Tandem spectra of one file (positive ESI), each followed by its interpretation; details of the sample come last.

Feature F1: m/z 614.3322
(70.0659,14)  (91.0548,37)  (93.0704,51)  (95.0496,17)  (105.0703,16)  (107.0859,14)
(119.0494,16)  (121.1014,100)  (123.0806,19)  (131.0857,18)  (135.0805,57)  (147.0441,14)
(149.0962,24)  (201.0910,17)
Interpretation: Formula candidates: C34H48NO9+ (92% of fragment height). Under C34H48NO9+: assigned ions: 201.0910 C13H13O2+, 149.0962 C10H13O+, 147.0441 C9H7O2+, 135.0805 C9H11O+, 131.0857 C10H11+, 123.0806 C8H11O+, 121.1014 C9H13+, 119.0494 C8H7O+, 107.0859 C8H11+, 105.0703 C8H9+, 95.0496 C6H7O+, 93.0704 C7H9+, 91.0548 C7H7+. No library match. Eluted at 584 s.

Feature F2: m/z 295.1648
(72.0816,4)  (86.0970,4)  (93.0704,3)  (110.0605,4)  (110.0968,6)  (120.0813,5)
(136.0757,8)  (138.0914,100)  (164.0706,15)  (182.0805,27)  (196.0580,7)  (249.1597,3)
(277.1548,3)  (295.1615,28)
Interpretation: Likely formula C15H22N2O4 ([M+H]+, ion C15H23N2O4+). Eluted at 568 s.
Fragment ions: 182.0805 = C9H12NO3+ | 164.0706 = C9H10NO2+ | 138.0914 = C8H12NO+ | 136.0757 = C8H10NO+ | 120.0813 = C8H10N+ | 110.0968 = C7H12N+ | 86.0970 = C5H12N+ | 72.0816 = C4H10N+
Candidates for C15H22N2O4 [M+H]+, with the chance of each: H-Leu-Tyr-OH, CC(C)CC(N)C(=O)NC(Cc1ccc(O)cc1)C(=O)O (6%) | CC(C)CC(NC(=O)c1noc2c1CCCCC2)C(=O)O (4%) | other (90%)

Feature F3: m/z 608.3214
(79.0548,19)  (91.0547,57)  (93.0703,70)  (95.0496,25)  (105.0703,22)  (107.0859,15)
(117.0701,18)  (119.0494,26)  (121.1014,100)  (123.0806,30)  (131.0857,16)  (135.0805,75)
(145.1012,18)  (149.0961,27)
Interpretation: Formula candidates: C35H46NO8+ (96% of fragment height). The first would be C35H45NO8 as [M+H]+. Under C35H46NO8+: main product ions: 149.0961 C10H13O+, 145.1012 C11H13+, 135.0805 C9H11O+, 131.0857 C10H11+, 123.0806 C8H11O+, 121.1014 C9H13+, 119.0494 C8H7O+, 117.0701 C9H9+, 107.0859 C8H11+, 105.0703 C8H9+, 95.0496 C6H7O+, 93.0703 C7H9+, 91.0547 C7H7+, 79.0548 C6H7+. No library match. Eluted at 576 s.

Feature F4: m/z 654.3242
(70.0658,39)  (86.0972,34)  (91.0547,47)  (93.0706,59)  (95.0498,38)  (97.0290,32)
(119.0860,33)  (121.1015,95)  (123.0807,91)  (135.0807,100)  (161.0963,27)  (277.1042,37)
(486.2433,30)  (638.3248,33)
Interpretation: Small ions: 135.0807 C9H11O+, 123.0807 C8H11O+, 121.1015 C9H13+, 119.0860 C9H11+, 97.0290 C5H5O2+, 95.0498 C6H7O+, 93.0706 C7H9+, 91.0547 C7H7+, 86.0972 C5H12N+, 70.0658 C4H8N+. Formula: undetermined. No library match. Eluted at 585 s.

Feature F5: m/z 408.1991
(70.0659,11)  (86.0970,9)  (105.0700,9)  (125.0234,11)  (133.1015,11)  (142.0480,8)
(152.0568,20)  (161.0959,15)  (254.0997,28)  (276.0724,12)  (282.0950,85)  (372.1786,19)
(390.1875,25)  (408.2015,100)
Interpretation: Mass differences fit 2 H2O to 372.1786. Small ions: 133.1015 C10H13+, 125.0234 C6H5O3+, 105.0700 C8H9+, 86.0970 C5H12N+. Formula: undetermined. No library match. Eluted at 580 s.

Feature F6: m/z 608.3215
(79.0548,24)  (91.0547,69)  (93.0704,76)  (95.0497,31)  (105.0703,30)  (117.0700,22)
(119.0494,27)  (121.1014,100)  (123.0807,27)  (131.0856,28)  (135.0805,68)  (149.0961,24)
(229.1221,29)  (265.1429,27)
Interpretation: Formula candidates: C35H46NO8+ (87% of fragment height). Under C35H46NO8+: fragments: 229.1221 C15H17O2+, 149.0961 C10H13O+, 135.0805 C9H11O+, 131.0856 C10H11+, 123.0807 C8H11O+, 121.1014 C9H13+, 119.0494 C8H7O+, 117.0700 C9H9+, 105.0703 C8H9+, 95.0497 C6H7O+, 93.0704 C7H9+, 91.0547 C7H7+, 79.0548 C6H7+. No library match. Eluted at 564 s.

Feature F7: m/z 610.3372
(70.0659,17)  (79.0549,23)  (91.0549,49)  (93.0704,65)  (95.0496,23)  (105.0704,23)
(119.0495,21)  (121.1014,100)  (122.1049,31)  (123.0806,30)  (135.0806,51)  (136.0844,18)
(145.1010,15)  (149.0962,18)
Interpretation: Formula candidates: C35H48NO8+ (82% of fragment height). Under C35H48NO8+: fragments: 149.0962 C10H13O+, 145.1010 C11H13+, 135.0806 C9H11O+, 123.0806 C8H11O+, 121.1014 C9H13+, 119.0495 C8H7O+, 105.0704 C8H9+, 95.0496 C6H7O+, 93.0704 C7H9+, 91.0549 C7H7+, 79.0549 C6H7+, 70.0659 C4H8N+. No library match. Eluted at 573 s.

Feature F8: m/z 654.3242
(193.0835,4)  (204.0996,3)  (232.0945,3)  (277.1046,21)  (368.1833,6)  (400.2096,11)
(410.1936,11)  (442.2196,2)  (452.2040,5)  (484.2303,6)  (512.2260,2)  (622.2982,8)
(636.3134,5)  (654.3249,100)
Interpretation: Mass differences fit H2O to 636.3134, CH4O to 622.2982. Formula candidates: C34H49NNaO10+ (97% of fragment height). The first would be C34H49NO10 as [M+Na]+. Under C34H49NNaO10+: assigned ions: 636.3134 C34H47NNaO9+, 622.2982 C33H45NNaO9+, 512.2260 C26H35NNaO8+, 484.2303 C25H35NNaO7+, 452.2040 C24H31NNaO6+, 442.2196 C23H33NNaO6+, 410.1936 C22H29NNaO5+, 400.2096 C21H31NNaO5+, 368.1833 C20H27NNaO4+, 277.1046 C13H18NaO5+, 232.0945 C11H15NNaO3+, 204.0996 C10H15NNaO2+, 193.0835 C9H14NaO3+. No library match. Eluted at 577 s.

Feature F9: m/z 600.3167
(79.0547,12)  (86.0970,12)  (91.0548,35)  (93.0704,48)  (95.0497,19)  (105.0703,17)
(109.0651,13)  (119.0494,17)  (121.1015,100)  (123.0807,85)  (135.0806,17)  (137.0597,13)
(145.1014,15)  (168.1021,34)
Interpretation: Tentative composition C33H46NO9+. Eluted at 566 s.
Fragment ions: 168.1021 = C9H14NO2+ | 145.1014 = C11H13+ | 137.0597 = C8H9O2+ | 135.0806 = C9H11O+ | 123.0807 = C8H11O+ | 121.1015 = C9H13+ | 119.0494 = C8H7O+ | 109.0651 = C7H9O+ | 105.0703 = C8H9+ | 95.0497 = C6H7O+ | 93.0704 = C7H9+ | 91.0548 = C7H7+ | 79.0547 = C6H7+

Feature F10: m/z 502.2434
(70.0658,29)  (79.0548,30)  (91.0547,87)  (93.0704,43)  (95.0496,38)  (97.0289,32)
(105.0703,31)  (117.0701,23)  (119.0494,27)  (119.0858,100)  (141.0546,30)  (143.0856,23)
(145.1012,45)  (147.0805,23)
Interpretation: Likely formula C27H35NO8 ([M+H]+, ion C27H36NO8+). Eluted at 570 s.
Fragment ions: 147.0805 = C10H11O+ | 145.1012 = C11H13+ | 143.0856 = C11H11+ | 141.0546 = C7H9O3+ | 119.0858 = C9H11+ | 119.0494 = C8H7O+ | 117.0701 = C9H9+ | 105.0703 = C8H9+ | 97.0289 = C5H5O2+ | 95.0496 = C6H7O+ | 93.0704 = C7H9+ | 91.0547 = C7H7+ | 79.0548 = C6H7+ | 70.0658 = C4H8N+
Candidates for C27H35NO8 [M+H]+, with the chance of each: Sedecamycin, CC(=O)OC1C=CC(C)=CCC(O)C=CC(C)=CC(NC(=O)C(C)=O)C2(C)C(=O)OC(C1)C(C)C2=O (35%) | other (65%)

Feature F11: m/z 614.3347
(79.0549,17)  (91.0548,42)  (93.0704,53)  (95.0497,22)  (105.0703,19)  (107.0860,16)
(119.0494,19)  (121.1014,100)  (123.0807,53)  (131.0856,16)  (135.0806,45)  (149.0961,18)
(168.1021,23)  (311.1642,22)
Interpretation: Small ions: 149.0961 C10H13O+, 135.0806 C9H11O+, 131.0856 C10H11+, 123.0807 C8H11O+, 121.1014 C9H13+, 107.0860 C8H11+, 105.0703 C8H9+, 95.0497 C6H7O+, 93.0704 C7H9+, 91.0548 C7H7+, 79.0549 C6H7+. Formula: undetermined. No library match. Eluted at 579 s.

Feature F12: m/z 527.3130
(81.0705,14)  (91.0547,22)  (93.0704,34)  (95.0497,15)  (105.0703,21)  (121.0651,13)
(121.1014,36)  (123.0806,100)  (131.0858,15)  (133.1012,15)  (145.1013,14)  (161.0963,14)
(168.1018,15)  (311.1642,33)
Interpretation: Small ions: 145.1013 C11H13+, 133.1012 C10H13+, 131.0858 C10H11+, 123.0806 C8H11O+, 121.1014 C9H13+, 121.0651 C8H9O+, 105.0703 C8H9+, 95.0497 C6H7O+, 93.0704 C7H9+, 91.0547 C7H7+, 81.0705 C6H9+. Formula: undetermined. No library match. Eluted at 580 s.

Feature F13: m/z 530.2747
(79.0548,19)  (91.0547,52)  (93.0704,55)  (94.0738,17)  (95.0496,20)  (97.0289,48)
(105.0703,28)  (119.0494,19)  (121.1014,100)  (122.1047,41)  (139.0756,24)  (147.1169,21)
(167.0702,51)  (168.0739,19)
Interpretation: Tentative composition C29H40NO8+. Eluted at 578 s.
Fragment ions: 167.0702 = C9H11O3+ | 147.1169 = C11H15+ | 139.0756 = C8H11O2+ | 121.1014 = C9H13+ | 119.0494 = C8H7O+ | 105.0703 = C8H9+ | 97.0289 = C5H5O2+ | 95.0496 = C6H7O+ | 93.0704 = C7H9+ | 91.0547 = C7H7+ | 79.0548 = C6H7+

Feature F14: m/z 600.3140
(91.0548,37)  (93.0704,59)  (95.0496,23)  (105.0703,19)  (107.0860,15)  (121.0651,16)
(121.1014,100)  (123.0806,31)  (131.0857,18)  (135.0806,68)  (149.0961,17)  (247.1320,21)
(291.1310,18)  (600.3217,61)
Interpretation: Small ions: 149.0961 C10H13O+, 135.0806 C9H11O+, 131.0857 C10H11+, 123.0806 C8H11O+, 121.1014 C9H13+, 121.0651 C8H9O+, 107.0860 C8H11+, 105.0703 C8H9+, 95.0496 C6H7O+, 93.0704 C7H9+, 91.0548 C7H7+. Formula candidates: C31H47NNaO9+ (95% of fragment height). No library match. Eluted at 584 s.

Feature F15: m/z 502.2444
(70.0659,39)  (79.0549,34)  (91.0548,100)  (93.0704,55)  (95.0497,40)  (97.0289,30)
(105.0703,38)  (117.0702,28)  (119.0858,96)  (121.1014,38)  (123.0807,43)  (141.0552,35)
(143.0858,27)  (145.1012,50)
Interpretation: Likely formula C27H35NO8 ([M+H]+, ion C27H36NO8+). Eluted at 572 s.
Fragment ions: 145.1012 = C11H13+ | 143.0858 = C11H11+ | 141.0552 = C7H9O3+ | 123.0807 = C8H11O+ | 121.1014 = C9H13+ | 119.0858 = C9H11+ | 117.0702 = C9H9+ | 105.0703 = C8H9+ | 97.0289 = C5H5O2+ | 95.0497 = C6H7O+ | 93.0704 = C7H9+ | 91.0548 = C7H7+ | 79.0549 = C6H7+ | 70.0659 = C4H8N+
Candidates for C27H35NO8 [M+H]+, with the chance of each: Sedecamycin, CC(=O)OC1C=CC(C)=CCC(O)C=CC(C)=CC(NC(=O)C(C)=O)C2(C)C(=O)OC(C1)C(C)C2=O (35%) | other (65%)

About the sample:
Organism or sample type: Streptomyces cattleya
MS platform: Q Exactive
This injection: extract: PBS; medium: R5A; genotype: wild type
Data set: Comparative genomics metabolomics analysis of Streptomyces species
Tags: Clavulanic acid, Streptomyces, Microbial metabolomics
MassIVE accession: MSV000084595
